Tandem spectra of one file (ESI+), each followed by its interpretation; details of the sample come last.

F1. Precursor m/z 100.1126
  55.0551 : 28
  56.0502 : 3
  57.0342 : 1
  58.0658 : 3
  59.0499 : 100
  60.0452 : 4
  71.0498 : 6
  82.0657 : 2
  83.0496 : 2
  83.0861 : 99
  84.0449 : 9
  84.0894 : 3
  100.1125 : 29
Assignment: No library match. Formula: undetermined. Neutral losses: NH3 to 83.0861, C2H7N to 55.0551. By mass alone: 83.0861 C6H11+. tR 1.6 min.

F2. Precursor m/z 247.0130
  55.0550 : 2
  71.0498 : 9 C4H7O+ (loss of CH6O6P2)
  82.9898 : 22 H4O3P+ (loss of C5H9O4P)
  83.0497 : 19 C5H7O+ (loss of H6O6P2)
  101.0598 : 2
  117.0102 : 25
  135.0206 : 7 C4H8O3P+ (loss of CH5O4P)
  147.0205 : 11 C5H8O3P+ (loss of H5O4P)
  165.0310 : 33 C5H10O4P+ (loss of H3O3P)
  183.0416 : 100
  184.0451 : 1
  229.0023 : 57 C5H11O6P2+ (loss of H2O)
  230.0057 : 1
  247.0128 : 29 C5H13O7P2+ precursor
Assignment: Likely formula C5H12O7P2 ([M+H]+, ion C5H13O7P2+). Estimated probability 0.90. tR 1.6 min.

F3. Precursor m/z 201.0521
  55.0550 : 3
  70.0657 : 1
  71.0498 : 100 C4H7O+ (loss of CH7O5P)
  72.0531 : 1
  82.9898 : 22 H4O3P+ (loss of C5H10O3)
  83.0497 : 41 C5H7O+ (loss of H7O5P)
  84.0813 : 3
  89.0602 : 10 C4H9O2+ (loss of CH5O4P)
  92.0220 : 1
  98.9756 : 3
  98.9846 : 1
  101.0601 : 50 C5H9O2+ (loss of H5O4P)
  113.0712 : 2
  114.0554 : 3
  119.0704 : 61 C5H11O3+ (piece *CC(CO)(CO)CO)
  120.0737 : 1
  137.0807 : 13
  159.0768 : 1
  165.0312 : 4
  182.0629 : 4
  201.0522 : 5 C5H14O6P+ precursor
Assignment: Likely OCC(CO)(CO)COP(O)O (C5H13O6P, [M+H]+). Estimated probability 0.72. tR 1.6 min.
Ranked candidates for C5H13O6P [M+H]+: OCC(CO)(CO)COP(O)O (0.72) | not listed (0.28)

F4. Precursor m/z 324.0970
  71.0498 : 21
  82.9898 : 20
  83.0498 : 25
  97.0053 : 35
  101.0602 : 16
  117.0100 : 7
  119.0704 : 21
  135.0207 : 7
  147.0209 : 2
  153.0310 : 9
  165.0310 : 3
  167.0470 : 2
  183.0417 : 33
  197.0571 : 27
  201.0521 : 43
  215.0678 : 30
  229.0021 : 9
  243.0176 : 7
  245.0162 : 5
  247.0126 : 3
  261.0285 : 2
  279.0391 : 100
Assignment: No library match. Formula: undetermined. Neutral losses: C2H7N to 279.0391. By mass alone: 119.0704 C5H11O3+, 101.0602 C5H9O2+, 83.0498 C5H7O+, 71.0498 C4H7O+. tR 1.6 min.

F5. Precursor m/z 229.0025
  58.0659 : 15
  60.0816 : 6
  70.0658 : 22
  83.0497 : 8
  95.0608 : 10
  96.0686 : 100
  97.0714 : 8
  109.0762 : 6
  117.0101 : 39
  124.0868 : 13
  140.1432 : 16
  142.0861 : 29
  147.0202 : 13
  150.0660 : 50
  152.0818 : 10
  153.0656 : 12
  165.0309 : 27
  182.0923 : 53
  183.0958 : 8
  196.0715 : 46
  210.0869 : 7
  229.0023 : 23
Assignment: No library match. Formula: undetermined. tR 1.6 min.

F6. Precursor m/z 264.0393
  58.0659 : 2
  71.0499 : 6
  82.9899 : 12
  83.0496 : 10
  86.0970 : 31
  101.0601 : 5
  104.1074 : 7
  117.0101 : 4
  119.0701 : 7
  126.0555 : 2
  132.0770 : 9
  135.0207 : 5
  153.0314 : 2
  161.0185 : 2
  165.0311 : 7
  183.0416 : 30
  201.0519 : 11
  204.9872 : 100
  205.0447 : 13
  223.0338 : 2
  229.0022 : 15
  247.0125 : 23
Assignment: Tentative composition C5H16NO7P2+. Another ion of the same compound would help confirm this. tR 1.6 min.

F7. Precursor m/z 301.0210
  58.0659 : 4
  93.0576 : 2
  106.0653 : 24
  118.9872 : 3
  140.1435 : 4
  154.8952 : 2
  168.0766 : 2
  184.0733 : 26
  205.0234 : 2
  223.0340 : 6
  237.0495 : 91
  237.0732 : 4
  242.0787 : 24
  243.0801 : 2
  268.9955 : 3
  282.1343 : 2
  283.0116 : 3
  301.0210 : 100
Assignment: Composition C8H16KNaO6P+; not identified further. Another ion of the same compound would help confirm this. tR 1.6 min.

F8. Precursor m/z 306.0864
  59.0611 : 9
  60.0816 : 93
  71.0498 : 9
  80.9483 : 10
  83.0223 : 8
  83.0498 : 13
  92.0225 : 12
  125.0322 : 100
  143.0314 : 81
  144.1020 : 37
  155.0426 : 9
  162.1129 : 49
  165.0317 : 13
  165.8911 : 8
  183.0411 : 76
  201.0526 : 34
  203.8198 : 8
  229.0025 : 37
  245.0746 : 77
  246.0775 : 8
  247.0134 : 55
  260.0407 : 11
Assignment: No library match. Formula: undetermined. Neutral losses: C3H9N to 247.0134. By mass alone: 162.1129 C7H16NO3+, 144.1020 C7H14NO2+, 83.0498 C5H7O+, 71.0498 C4H7O+. tR 1.6 min.

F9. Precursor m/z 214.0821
  83.0610 : 1
  108.0560 : 1
  110.0715 : 15 C5H8N3+ histidine immonium
  125.0710 : 1
  136.0505 : 55 C6H6N3O+ (loss of C2H6O3)
  137.0535 : 1
  168.0766 : 100 C7H10N3O2+ (loss of CH2O2)
  169.0803 : 3
  182.0558 : 8 C7H8N3O3+ (loss of CH4O)
  196.0717 : 1
  214.0819 : 29 C8H12N3O4+ precursor
Assignment: Likely 3-(1H-imidazol-5-yl)-2-(methoxycarbonylamino)propanoic acid, COC(=O)NC(Cc1cnc[nH]1)C(=O)O (C8H11N3O4, [M+H]+). Likely class: Carboxylic acids and derivatives. Estimated probability 0.75. tR 1.6 min.
Ranked candidates for C8H11N3O4 [M+H]+: 3-(1H-imidazol-5-yl)-2-(methoxycarbonylamino)propanoic acid, COC(=O)NC(Cc1cnc[nH]1)C(=O)O (0.75) | not listed (0.25)

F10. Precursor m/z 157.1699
  58.0659 : 89 C3H8N+ (loss of C6H13N)
  59.0692 : 2
  70.0658 : 12 C4H8N+ (loss of C5H13N)
  83.0609 : 2
  84.0812 : 4
  95.0608 : 2
  97.0052 : 2
  97.0287 : 2
  98.0969 : 15 C6H12N+ (loss of C3H9N)
  99.1001 : 1
  110.0716 : 27
  111.0556 : 4
  111.0750 : 3
  116.0708 : 11
  116.9681 : 3
  140.1433 : 87 C9H18N+ (loss of NH3)
  141.1464 : 4
  157.1698 : 100 C9H21N2+ precursor
Assignment: [M+H]+ of C9H20N2; best candidate, uncertain: 4-Amino-2,2,6,6-tetramethylpyridine, CC1(C)CC(N)CC(C)(C)N1. Estimated probability 0.52. tR 1.6 min.
Ranked candidates for C9H20N2 [M+H]+: 4-Amino-2,2,6,6-tetramethylpyridine, CC1(C)CC(N)CC(C)(C)N1 (0.52) | not listed (0.48)

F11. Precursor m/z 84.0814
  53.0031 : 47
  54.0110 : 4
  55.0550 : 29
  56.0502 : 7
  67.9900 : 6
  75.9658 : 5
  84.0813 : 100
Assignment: Tentative composition C5H10N+. tR 1.6 min.

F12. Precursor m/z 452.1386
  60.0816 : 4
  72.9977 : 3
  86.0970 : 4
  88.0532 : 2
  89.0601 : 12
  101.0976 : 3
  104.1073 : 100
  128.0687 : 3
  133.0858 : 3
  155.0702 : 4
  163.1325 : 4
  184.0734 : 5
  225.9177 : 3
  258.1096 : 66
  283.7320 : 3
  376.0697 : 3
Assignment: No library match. Formula: undetermined. By mass alone: 104.1073 C5H14NO+, 89.0601 C4H9O2+. tR 1.6 min.

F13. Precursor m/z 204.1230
  58.0659 : 2
  60.0816 : 14 C3H10N+ (loss of C6H8O4)
  72.0450 : 4
  84.0451 : 2
  85.0290 : 100 C4H5O2+ (loss of C5H13NO2)
  86.0325 : 1
  101.0714 : 2
  104.0710 : 7 C4H10NO2+ (loss of C5H8O2)
  112.0509 : 3
  140.0458 : 2
  143.0817 : 2
  144.1019 : 4
  145.0494 : 14 C6H9O4+ (loss of C3H9N)
  146.0596 : 2
  172.0715 : 28
  188.0704 : 3
  204.1234 : 41 C9H18NO4+ precursor
Assignment: [M]+ of C9H18NO4; a weak lead is Acetylcarnitine, CC(=O)OC(CC(=O)O)C[N+](C)(C)C or something close to it. Estimated probability 0.55. tR 1.6 min.
Ranked candidates for C9H18NO4 [M+H]+: Acetylcarnitine, CC(=O)OC(CC(=O)O)C[N+](C)(C)C (0.30) | not listed (0.70)

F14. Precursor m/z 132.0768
  85.0847 : 2
  86.0608 : 1
  86.0969 : 25
  87.0558 : 4 C3H7N2O+ (loss of CH3NO)
  90.0554 : 100 C3H8NO2+ (loss of CH2N2)
  91.0587 : 2
  114.0663 : 2
  115.0505 : 2
  132.0767 : 64 C4H10N3O2+ precursor
Assignment: Likely Creatine, CN(CC(=O)O)C(=N)N (C4H9N3O2, [M+H]+). Likely class: Carboxylic acids and derivatives. Estimated probability 0.89. tR 1.6 min.
Ranked candidates for C4H9N3O2 [M+H]+: Creatine, CN(CC(=O)O)C(=N)N (0.89) | not listed (0.11)

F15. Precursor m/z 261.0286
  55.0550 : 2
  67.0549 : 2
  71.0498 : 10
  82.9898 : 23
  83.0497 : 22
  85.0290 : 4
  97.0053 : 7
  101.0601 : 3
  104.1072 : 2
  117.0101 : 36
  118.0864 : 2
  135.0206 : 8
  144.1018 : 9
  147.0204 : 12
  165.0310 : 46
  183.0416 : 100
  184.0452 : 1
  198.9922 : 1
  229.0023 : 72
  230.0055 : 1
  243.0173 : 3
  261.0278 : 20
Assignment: Likely calcium adduct ion: CaC8H13O7+. Estimated probability 0.67. tR 1.6 min.

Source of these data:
Organism or sample type: Homo sapiens
Mass spectrometer: Q-Exactive MS
Study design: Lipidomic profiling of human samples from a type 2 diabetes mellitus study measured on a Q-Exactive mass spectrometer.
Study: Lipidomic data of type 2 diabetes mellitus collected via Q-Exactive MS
